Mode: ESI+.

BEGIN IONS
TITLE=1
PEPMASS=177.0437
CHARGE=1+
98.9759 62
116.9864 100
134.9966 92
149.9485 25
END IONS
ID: Reads as calcium adduct ion (CaC5H13O4+). (p = 0.96). Retention time: 0.1 min.

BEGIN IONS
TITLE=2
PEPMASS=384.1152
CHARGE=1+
65.9515 14
121.0381 17
148.1169 13
203.0528 31
252.0736 100 C9H10N5O4+
343.1322 16
END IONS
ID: [M+H]+ of C14H17N5O8; best candidate, uncertain: S-N6-succinyladenosine, O=C(O)CC(Nc1ncnc2c1ncn2C1OC(CO)C(O)C1O)C(=O)O. (p = 0.57). Retention time: 0.2 min.
Ranked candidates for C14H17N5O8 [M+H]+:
S-N6-succinyladenosine, O=C(O)CC(Nc1ncnc2c1ncn2C1OC(CO)C(O)C1O)C(=O)O: 0.57
something else: 0.43

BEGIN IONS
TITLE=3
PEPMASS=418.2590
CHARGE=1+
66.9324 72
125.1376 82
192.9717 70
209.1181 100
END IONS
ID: Best ion formula, uncertain: C24H36NO5+. Much of the strong signal is not assigned to this ion. Retention time: 0.1 min.

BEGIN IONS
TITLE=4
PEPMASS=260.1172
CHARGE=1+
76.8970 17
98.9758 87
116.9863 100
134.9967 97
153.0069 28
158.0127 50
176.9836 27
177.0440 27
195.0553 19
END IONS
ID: Reads as calcium adduct ion (CaC10H22NO4+). (p = 0.93). Retention time: 0.1 min.

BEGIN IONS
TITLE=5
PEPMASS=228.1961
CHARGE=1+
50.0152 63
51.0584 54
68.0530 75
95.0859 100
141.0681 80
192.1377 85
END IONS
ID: Best ion formula, uncertain: C13H26NO2+. The spectrum may be mixed. Retention time: 0.1 min.

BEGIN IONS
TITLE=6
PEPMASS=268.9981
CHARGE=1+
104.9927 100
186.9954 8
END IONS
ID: Reads as salt cluster ion (C6H9O6Na4+). (p = 0.97). Retention time: 0.2 min.

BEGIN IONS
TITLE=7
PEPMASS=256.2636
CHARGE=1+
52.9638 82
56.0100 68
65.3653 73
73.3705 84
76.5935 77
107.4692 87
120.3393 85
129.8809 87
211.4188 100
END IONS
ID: Best ion formula, uncertain: C16H34NO+. Much of the strong signal is not assigned to this ion. Retention time: 0.1 min.

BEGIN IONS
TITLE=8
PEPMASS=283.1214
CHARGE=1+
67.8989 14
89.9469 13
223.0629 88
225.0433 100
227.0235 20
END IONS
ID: Reads as siloxane background ion. (p = 0.95). Retention time: 0.1 min.

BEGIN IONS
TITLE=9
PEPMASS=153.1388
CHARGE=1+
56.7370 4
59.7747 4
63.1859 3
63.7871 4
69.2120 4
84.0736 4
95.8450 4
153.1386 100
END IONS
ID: Best ion formula, uncertain: C9H17N2+. This scan alone may not settle the call. Retention time: 0.1 min.

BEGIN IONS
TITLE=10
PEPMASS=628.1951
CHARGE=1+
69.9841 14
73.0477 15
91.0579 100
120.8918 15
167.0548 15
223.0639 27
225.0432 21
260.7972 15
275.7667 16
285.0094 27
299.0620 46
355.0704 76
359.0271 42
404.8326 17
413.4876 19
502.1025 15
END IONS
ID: Reads as siloxane background ion. (p = 0.95). Retention time: 0.1 min.

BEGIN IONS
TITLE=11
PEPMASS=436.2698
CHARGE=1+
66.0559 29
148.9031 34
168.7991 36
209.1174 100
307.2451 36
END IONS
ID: Best ion formula, uncertain: C24H38NO6+. Retention time: 0.1 min.

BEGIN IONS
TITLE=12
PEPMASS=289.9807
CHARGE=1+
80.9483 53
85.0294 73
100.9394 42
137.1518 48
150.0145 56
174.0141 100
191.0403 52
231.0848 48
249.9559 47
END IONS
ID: Reads as inorganic or metal-containing ion. This scan alone may not settle the call. (p = 0.78). Retention time: 0.2 min.

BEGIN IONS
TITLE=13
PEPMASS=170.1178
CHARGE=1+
52.3412 9
52.7299 8
59.7402 7
71.3553 8
75.4713 8
92.1605 12
109.0651 12 C7H9O+
126.0913 43 C7H12NO+
170.1176 100 C9H16NO2+ (precursor)
END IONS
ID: Ion formula C9H16NO2+; adduct and structure open. (p = 0.99). Retention time: 0.1 min.

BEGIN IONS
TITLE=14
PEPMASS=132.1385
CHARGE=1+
58.0660 4 C3H8N+
72.0815 24 C4H10N+
86.0971 67 C5H12N+
90.0920 33 C4H12NO+
115.1361 6
132.1384 100 C7H18NO+ (precursor)
END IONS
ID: Likely formula C7H17NO ([M+H]+, ion C7H18NO+). (p = 0.79). Retention time: 0.1 min.
Ranked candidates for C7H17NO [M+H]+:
N-methyl-N-propylpropan-1-amine oxide, CCC[N+](C)([O-])CCC (in silico): 0.13
something else: 0.87

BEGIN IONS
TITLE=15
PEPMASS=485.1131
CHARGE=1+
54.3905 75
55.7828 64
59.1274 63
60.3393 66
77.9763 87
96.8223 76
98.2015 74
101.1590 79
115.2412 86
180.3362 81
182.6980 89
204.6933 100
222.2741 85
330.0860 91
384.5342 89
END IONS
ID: Best ion formula, uncertain: C23H21F3N2NaO3S+. Another ion of the same compound would help confirm this. Much of the strong signal is not assigned to this ion. Retention time: 0.1 min.

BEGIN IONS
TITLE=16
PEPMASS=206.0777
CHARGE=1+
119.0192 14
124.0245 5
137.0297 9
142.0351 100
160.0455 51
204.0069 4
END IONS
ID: Reads as magnesium adduct ion (MgC8H12N3O2+). (p = 0.63) The spectrum may be mixed. Retention time: 0.1 min.

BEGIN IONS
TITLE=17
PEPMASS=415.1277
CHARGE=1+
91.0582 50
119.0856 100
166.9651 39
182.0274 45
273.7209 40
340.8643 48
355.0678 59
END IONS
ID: Reads as siloxane background ion. This scan alone may not settle the call. (p = 0.93). Retention time: 0.1 min.

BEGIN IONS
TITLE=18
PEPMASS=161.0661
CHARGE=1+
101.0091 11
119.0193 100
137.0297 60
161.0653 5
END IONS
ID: Reads as magnesium adduct ion (MgC5H13O4+). (p = 0.81). Retention time: 0.1 min.

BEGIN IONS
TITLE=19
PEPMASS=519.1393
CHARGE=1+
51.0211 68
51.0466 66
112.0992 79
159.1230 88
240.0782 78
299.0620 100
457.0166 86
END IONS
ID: Reads as siloxane background ion. This scan alone may not settle the call. (p = 0.93). Retention time: 0.1 min.

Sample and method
Species: Homo sapiens
Acquired on: Thermo Scientific Q Exactive Orbitrap
Method: lipidomics positive mode
Material: cerebrospinal fluid
Clinical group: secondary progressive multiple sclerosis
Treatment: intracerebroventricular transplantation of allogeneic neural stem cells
Time: 12 months after transplantation
Sample: time group: FU12
Data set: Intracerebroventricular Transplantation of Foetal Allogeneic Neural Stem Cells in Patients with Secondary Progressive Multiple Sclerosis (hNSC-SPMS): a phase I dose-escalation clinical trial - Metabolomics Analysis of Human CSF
